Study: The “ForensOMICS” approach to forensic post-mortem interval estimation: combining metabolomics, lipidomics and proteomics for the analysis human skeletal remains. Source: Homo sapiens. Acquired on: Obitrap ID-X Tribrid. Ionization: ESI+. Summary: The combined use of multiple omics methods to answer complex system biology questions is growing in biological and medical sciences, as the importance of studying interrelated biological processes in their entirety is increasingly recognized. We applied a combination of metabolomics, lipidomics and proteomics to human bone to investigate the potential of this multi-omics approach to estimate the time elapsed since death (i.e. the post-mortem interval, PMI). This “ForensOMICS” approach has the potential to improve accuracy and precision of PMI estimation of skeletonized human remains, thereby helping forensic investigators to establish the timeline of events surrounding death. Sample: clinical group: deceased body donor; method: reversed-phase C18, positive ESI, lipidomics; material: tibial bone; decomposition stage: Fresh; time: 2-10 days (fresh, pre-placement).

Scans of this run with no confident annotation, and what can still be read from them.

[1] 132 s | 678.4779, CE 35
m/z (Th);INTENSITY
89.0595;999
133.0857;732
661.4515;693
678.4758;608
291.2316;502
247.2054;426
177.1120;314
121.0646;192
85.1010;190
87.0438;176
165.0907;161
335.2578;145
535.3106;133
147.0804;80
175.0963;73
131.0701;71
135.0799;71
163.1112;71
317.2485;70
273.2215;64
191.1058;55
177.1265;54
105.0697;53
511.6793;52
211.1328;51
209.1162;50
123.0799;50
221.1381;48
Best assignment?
[M+NH4]+ of C35H64O11; a weak lead is CCCCCCCCCc1ccc(OCCOCCOCCOCCOCCOCCOCCOCCOCCOCCO)cc1 or something close to it. (p = 0.52).
Assigned peaks: 678.4758 C35H68NO11+ (precursor); 661.4515 C35H65O11+ loss of NH3; 535.3106 C26H47O11+; 335.2578 C21H35O3+; 291.2316 C19H31O2+; 273.2215 C19H29O+; 247.2054 C17H27O+; 221.1381 C10H21O5+; 211.1328 C12H19O3+; 209.1162 C12H17O3+; 191.1058 C12H15O2+; 177.1265 C12H17O+; 177.1120 C8H17O4+; 175.0963 C8H15O4+; 165.0907 C10H13O2+; 163.1112 C11H15O+; 147.0804 C10H11O+; 135.0799 C9H11O+; 133.0857 C6H13O3+; 131.0701 C6H11O3+; 123.0799 C8H11O+; 121.0646 C8H9O+; 105.0697 C8H9+; 89.0595 C4H9O2+; 87.0438 C4H7O2+; 85.1010 C6H13+
Possible structures for C35H64O11 [M+NH4]+ (probability): CCCCCCCCCc1ccc(OCCOCCOCCOCCOCCOCCOCCOCCOCCOCCO)cc1, p=0.17; CCCCCCC(C)(C)c1ccc(OCCOCCOCCOCCOCCOCCOCCOCCOCCOCCO)cc1, p=0.14; CC(C)CC(C)CC(C)c1ccc(OCCOCCOCCOCCOCCOCCOCCOCCOCCOCCO)cc1, p=0.06; not listed, p=0.63

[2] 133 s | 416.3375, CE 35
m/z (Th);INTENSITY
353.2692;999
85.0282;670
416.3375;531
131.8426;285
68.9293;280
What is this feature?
Tentative composition C23H46NO5+. A better scan would help confirm this. (p = 0.71).
Assigned peaks: 416.3375 C23H46NO5+ (precursor); 353.2692 C21H37O4+ loss of C2H9NO; 85.0282 C4H5O2+
Possible structures for C23H42O5 [M+NH4]+ (probability): diethyl 2,2,14,14-tetramethyl-8-oxopentadecanedioate, CCOC(=O)C(C)(C)CCCCCC(=O)CCCCCC(C)(C)C(=O)OCC, p=0.26; not listed, p=0.74

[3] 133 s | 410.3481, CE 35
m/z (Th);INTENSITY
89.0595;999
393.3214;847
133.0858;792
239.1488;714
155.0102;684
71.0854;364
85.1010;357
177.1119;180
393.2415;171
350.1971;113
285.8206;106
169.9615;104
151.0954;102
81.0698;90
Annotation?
[M+NH4]+ of C21H44O6; a weak lead is 2-[2-[2-[2-(2-undecoxyethoxy)ethoxy]ethoxy]ethoxy]ethanol, CCCCCCCCCCCOCCOCCOCCOCCOCCO or something close to it. Class: Organooxygen compounds. (p = 0.63).
Assigned peaks: 393.3214 C21H45O6+ loss of NH3; 239.1488 C10H23O6+; 151.0954 C6H15O4+; 85.1010 C6H13+; 81.0698 C6H9+; 71.0854 C5H11+
Possible structures for C21H44O6 [M+NH4]+ (probability): 2-[2-[2-[2-(2-undecoxyethoxy)ethoxy]ethoxy]ethoxy]ethanol, CCCCCCCCCCCOCCOCCOCCOCCOCCO, p=0.63; CC(C)CCCCCCCCOCCOCCOCCOCCOCCO, p=0.05; not listed, p=0.32

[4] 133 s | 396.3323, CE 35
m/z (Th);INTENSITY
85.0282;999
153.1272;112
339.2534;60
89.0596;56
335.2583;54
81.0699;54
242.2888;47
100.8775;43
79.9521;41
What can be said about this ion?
C20H46NO6+; most likely C20H42O6 as [M+NH4]+. No structure assigned. A better scan would help confirm this. (p = 0.92).
Assigned peaks: 153.1272 C10H17O+; 89.0596 C4H9O2+; 85.0282 C4H5O2+; 81.0699 C6H9+
Possible structures for C20H42O6 [M+NH4]+ (probability): 2-[2-[2-[2-(2-decoxyethoxy)ethoxy]ethoxy]ethoxy]ethanol, CCCCCCCCCCOCCOCCOCCOCCOCCO, p=0.47; CCCCC(C)CCCCOCCOCCOCCOCCOCCO, p=0.06; CCCCCCC(C)CCOCCOCCOCCOCCOCCO, p=0.04; CC(C)CCCCCCCOCCOCCOCCOCCOCCO, p=0.03; CCCCCC(C)CCCOCCOCCOCCOCCOCCO, p=0.03; not listed, p=0.37

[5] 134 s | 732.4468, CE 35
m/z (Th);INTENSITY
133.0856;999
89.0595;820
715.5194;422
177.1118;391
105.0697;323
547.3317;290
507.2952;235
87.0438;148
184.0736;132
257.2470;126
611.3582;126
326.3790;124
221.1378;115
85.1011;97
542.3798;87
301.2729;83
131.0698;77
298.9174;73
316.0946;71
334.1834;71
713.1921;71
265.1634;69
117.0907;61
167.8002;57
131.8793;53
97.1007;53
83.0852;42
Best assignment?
Small ions: 133.0856 C6H13O3+, 131.0698 C6H11O3+, 117.0907 C6H13O2+, 105.0697 C8H9+, 97.1007 C7H13+, 89.0595 C4H9O2+, 87.0438 C4H7O2+, 85.1011 C6H13+. Possible markers: 133.0856 (polyethylene glycol unit), 89.0595 (polyethylene glycol unit). No formula scored well. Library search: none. The spectrum may be mixed.

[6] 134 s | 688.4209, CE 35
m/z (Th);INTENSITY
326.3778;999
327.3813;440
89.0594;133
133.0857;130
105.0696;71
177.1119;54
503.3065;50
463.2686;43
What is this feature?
Small ions: 133.0857 C6H13O3+, 105.0696 C8H9+, 89.0594 C4H9O2+. No formula scored well. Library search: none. The spectrum may be mixed.

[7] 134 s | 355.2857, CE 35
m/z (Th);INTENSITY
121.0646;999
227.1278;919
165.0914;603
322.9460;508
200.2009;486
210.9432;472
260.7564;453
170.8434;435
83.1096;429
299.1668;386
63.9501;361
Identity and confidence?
Tentative composition C21H39O4+. A better scan would help confirm this. Some main peaks are unassigned, so the spectrum may be mixed.

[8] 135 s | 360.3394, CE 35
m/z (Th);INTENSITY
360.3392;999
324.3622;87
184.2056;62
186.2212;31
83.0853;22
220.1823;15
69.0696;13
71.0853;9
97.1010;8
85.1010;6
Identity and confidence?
Mass differences fit HCl to 324.3622. Small ions: 97.1010 C7H13+, 85.1010 C6H13+, 83.0853 C6H11+, 71.0853 C5H11+, 69.0696 C5H9+. Candidate ion formulas, none certain: C22H47ClN+ (score 0.23, explains 100%). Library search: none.
